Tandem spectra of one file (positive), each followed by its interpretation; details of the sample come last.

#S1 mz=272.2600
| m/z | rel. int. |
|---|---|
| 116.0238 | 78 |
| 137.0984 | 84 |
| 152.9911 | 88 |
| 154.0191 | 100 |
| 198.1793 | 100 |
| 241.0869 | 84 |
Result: Best ion formula, uncertain: C16H34NO2+. This scan alone may not settle the call. Retention time: 1710 s.

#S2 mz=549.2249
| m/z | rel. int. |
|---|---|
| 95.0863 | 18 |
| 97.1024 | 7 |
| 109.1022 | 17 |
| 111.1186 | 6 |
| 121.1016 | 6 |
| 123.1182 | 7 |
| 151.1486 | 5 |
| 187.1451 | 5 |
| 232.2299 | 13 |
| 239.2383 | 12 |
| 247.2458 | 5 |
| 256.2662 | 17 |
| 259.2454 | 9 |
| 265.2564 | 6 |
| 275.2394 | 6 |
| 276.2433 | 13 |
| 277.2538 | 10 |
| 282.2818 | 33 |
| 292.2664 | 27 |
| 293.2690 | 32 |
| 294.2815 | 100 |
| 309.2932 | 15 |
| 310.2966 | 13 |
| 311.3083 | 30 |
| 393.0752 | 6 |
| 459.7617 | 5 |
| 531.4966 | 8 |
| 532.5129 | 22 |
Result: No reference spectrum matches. No confident formula. By mass alone: 123.1182 C9H15+, 121.1016 C9H13+, 109.1022 C8H13+, 97.1024 C7H13+, 95.0863 C7H11+. Retention time: 1718 s.

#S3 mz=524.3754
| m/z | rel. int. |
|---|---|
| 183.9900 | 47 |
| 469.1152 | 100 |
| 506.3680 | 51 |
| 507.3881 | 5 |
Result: Best ion formula, uncertain: C26H55NO7P+. Some main peaks are unassigned, so the spectrum may be mixed. Retention time: 1719 s.

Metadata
Sample origin: Mus musculus
MS platform: LTQ Orbitrap Velos
Preparation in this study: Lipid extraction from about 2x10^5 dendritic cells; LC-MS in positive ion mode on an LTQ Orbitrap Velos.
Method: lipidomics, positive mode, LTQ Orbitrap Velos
Material: dendritic cells
Time: 12 h
Treatment: mock inoculum
Study: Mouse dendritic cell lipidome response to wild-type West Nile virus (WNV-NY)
Keywords: omics, proteomics, West Nile virus
Repository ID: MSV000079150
